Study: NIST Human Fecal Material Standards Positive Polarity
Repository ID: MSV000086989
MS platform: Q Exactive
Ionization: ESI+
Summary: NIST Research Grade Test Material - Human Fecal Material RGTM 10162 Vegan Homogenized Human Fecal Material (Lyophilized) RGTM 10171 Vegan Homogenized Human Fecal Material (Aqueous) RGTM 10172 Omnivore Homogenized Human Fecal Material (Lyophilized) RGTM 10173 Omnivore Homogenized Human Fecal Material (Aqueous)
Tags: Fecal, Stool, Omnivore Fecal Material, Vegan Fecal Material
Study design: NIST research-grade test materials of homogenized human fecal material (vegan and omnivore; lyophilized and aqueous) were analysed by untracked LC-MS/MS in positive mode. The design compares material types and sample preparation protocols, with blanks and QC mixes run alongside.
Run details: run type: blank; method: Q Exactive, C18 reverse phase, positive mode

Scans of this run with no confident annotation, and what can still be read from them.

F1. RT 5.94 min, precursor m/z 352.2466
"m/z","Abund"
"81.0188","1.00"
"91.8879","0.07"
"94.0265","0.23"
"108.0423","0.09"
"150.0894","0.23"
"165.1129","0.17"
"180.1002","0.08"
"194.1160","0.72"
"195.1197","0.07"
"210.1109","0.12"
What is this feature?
Ion C18H35NNaO4+, likely [M+Na]+ of C18H35NO4; structure open.
Peaks: 210.1109 = C9H17NNaO3+; 194.1160 = C9H17NNaO2+; 180.1002 = C8H15NNaO2+; 165.1129 = C7H17O4+; 150.0894 = C7H13NNaO+; 108.0423 = C4H7NNaO+; 94.0265 = C3H5NNaO+; 81.0188 = CH5O4+
Chance of each structure for C18H35NO4 [M+Na]+: CCCCCCCCC1OOC(CCCCCCCC(N)=O)O1 (in silico): 0.19; something else: 0.81

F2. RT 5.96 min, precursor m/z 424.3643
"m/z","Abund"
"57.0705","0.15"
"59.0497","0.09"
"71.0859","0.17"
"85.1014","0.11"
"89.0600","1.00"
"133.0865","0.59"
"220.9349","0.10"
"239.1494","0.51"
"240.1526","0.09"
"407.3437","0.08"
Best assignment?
Likely Laureth-5, CCCCCCCCCCCCOCCOCCOCCOCCOCCO or a close isomer (C22H46O6, [M+NH4]+). Class: Organooxygen compounds.
Peaks: 239.1494 = C10H23O6+; 85.1014 = C6H13+; 71.0859 = C5H11+; 59.0497 = C3H7O+; 57.0705 = C4H9+
Chance of each structure for C22H46O6 [M+NH4]+: Laureth-5, CCCCCCCCCCCCOCCOCCOCCOCCOCCO: 0.47; CCCCCCCCCCC(C)OCCOCCOCCOCCOCCO: 0.17; CCCCCCCCCC(CC)OCCOCCOCCOCCOCCO: 0.09; CCCCCCCC(CCCC)OCCOCCOCCOCCOCCO: 0.04; something else: 0.23

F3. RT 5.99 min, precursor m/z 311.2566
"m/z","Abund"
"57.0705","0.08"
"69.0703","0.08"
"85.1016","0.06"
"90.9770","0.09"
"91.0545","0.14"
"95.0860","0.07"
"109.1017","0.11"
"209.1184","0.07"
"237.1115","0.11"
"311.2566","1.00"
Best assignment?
The ion is C17H36NaO3+. Another ion of the same compound would help confirm this.

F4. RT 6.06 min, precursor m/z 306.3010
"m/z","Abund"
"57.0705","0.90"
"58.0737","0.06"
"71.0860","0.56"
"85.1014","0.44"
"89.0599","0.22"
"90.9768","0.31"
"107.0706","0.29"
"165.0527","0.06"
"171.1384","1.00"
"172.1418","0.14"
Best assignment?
Ion C17H40NO3+, likely [M+NH4]+ of C17H36O3; structure open. Class: Organooxygen compounds.
Peaks: 107.0706 = C4H11O3+; 85.1014 = C6H13+; 71.0860 = C5H11+; 57.0705 = C4H9+
Chance of each structure for C17H36O3 [M+NH4]+: 2-[2-(11-methyldodecoxy)ethoxy]ethanol, CC(C)CCCCCCCCCCOCCOCCO: 0.07; 2-(2-tridecoxyethoxy)ethanol, CCCCCCCCCCCCCOCCOCCO: 0.06; something else: 0.87

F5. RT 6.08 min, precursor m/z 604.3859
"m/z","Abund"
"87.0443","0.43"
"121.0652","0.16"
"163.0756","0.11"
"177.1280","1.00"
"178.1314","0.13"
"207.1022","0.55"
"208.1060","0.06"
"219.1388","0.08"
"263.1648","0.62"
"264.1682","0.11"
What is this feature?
Likely Cc1cc(CCC(=O)OCCOCCOCCOC(=O)CCc2cc(C)c(O)c(C(C)(C)C)c2)cc(C(C)(C)C)c1O (C34H50O8, [M+NH4]+). Class: Benzene and substituted derivatives.
Peaks: 263.1648 = C16H23O3+ (*CCOC(=O)CCc1cc(C)c(O)c(C(C)(C)C)c1); 219.1388 = C14H19O2+ (*C(=O)CCc1cc(C)c(O)c(C(C)(C)C)c1); 207.1022 = C12H15O3+; 177.1280 = C12H17O+ (*Cc1cc(C)c(O)c(C(C)(C)C)c1); 163.0756 = C10H11O2+; 121.0652 = C8H9O+; 87.0443 = C4H7O2+
Chance of each structure for C34H50O8 [M+NH4]+: Cc1cc(CCC(=O)OCCOCCOCCOC(=O)CCc2cc(C)c(O)c(C(C)(C)C)c2)cc(C(C)(C)C)c1O: 0.85; something else: 0.15

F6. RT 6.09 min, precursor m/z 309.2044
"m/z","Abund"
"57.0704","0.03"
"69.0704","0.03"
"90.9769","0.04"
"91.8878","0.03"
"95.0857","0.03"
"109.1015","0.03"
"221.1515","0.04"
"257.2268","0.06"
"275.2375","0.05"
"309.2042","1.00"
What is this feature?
The ion is C16H30NaO4+. Class: Carboxylic acids and derivatives. Another ion of the same compound would help confirm this.
Peaks: 309.2042 = C16H30NaO4+ precursor; 221.1515 = C12H22NaO2+ (loss of C4H8O2); 109.1015 = C8H13+; 95.0857 = C7H11+; 69.0704 = C5H9+; 57.0704 = C4H9+

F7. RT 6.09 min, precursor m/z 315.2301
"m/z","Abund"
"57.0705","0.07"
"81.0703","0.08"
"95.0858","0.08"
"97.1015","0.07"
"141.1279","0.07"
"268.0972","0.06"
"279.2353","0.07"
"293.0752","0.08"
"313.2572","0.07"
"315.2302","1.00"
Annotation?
The ion is C19H32NaO2+. Another ion of the same compound would help confirm this.

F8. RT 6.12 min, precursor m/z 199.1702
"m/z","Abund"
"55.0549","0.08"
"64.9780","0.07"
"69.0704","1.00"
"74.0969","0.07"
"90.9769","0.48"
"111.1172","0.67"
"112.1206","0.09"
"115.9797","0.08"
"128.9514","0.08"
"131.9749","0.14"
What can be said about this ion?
Tentative composition C12H23O2+. The call may need more than this one scan.
Peaks: 111.1172 = C8H15+ (loss of C4H8O2); 69.0704 = C5H9+; 55.0549 = C4H7+
